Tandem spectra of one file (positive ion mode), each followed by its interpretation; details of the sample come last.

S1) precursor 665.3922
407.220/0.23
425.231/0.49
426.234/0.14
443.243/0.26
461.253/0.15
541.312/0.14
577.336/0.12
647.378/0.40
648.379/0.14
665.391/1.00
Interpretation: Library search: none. Formula: undetermined. RT = 7.7 min

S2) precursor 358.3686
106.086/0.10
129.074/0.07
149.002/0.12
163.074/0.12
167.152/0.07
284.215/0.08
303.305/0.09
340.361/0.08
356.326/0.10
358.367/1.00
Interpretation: Ion formula probably C22H48NO2+. RT = 8.3 min

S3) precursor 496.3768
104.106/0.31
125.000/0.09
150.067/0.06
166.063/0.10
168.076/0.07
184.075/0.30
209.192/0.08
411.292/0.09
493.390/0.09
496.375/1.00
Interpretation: C25H55NO6P+; most likely C25H54NO6P as [M+H]+. No structure assigned. RT = 8.0 min

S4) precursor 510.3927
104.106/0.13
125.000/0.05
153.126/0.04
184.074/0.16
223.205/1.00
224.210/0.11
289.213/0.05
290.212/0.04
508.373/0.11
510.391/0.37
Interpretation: A weak lead: LPC O-18:0, C26H56NO6P, [M+H]+. RT = 8.4 min.
Annotated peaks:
- 104.106 C5H14NO+
- 125.000 C2H6O4P+
- 184.074 C5H15NO4P+
- 223.205 C15H27O+
- 510.391 C26H57NO6P+ (precursor)

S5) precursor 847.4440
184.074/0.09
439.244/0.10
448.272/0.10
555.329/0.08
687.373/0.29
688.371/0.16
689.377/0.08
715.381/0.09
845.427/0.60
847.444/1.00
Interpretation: Ion formula probably C43H68NaO15+. RT = 7.6 min

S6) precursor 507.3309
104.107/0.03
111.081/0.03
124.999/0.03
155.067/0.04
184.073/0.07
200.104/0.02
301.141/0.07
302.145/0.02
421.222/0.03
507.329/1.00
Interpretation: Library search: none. Formula: undetermined. Small ions: 104.107 C5H14NO+. RT = 8.1 min

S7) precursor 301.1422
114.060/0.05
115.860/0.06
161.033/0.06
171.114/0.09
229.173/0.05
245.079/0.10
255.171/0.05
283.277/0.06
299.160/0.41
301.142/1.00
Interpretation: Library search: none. Formula: undetermined. Mass differences fit C4H8 to 245.079. RT = 7.6 min

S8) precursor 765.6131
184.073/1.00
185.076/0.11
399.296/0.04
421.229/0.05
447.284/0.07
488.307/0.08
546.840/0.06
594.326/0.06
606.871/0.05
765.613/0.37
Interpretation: A weak lead: PC 33:0, C41H82NO8P, [M+NH4]+. A better scan would help confirm this. RT = 7.9 min.
Annotated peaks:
- 184.073 C5H15NO4P+
- 447.284 C18H44N2O8P+
- 765.613 C41H86N2O8P+ (precursor)

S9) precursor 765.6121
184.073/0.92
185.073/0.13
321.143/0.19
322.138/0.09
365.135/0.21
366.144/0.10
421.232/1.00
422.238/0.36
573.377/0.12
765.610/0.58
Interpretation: Ion formula probably C41H86N2O8P+. RT = 7.8 min

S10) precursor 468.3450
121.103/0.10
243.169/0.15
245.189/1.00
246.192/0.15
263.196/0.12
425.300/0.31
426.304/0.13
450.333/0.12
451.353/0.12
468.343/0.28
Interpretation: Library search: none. Formula: undetermined. Mass differences fit H2O to 450.333. Small ions: 121.103 C9H13+. RT = 8.3 min

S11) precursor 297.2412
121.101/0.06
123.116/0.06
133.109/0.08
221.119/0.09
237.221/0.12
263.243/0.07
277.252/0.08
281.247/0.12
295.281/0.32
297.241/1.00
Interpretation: Ion formula probably C18H33O3+. RT = 8.3 min

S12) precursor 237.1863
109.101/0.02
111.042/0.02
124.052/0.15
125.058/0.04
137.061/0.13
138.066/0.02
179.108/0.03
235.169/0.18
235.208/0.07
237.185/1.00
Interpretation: Composition C15H25O2+; not identified further. A better scan would help confirm this. RT = 7.8 min.
Annotated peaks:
- 109.101 C8H13+
- 137.061 C8H9O2+
- 179.108 C11H15O2+ (C4H10 lost)
- 237.185 C15H25O2+ (precursor)

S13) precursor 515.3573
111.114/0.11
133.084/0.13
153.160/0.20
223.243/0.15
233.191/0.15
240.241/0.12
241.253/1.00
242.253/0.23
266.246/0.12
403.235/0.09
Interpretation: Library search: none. Formula: undetermined. RT = 7.6 min

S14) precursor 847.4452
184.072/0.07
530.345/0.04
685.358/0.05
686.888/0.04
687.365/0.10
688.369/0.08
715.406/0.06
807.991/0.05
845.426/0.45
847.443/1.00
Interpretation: Ion formula probably C43H68NaO15+. RT = 7.9 min

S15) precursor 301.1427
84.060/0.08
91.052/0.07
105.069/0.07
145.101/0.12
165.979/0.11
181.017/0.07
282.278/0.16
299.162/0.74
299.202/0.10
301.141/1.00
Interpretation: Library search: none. Formula: undetermined. Small ions: 145.101 C11H13+. RT = 7.6 min

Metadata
Organism: Tunicata
Mass spectrometer: Bruker Maxis qTOF
Preparation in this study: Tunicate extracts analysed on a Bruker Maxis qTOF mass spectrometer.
Method: Bruker Maxis qTOF
Setting: South Africa marine collection
Material: tunicate extract
Study: South African Tunicate Collection
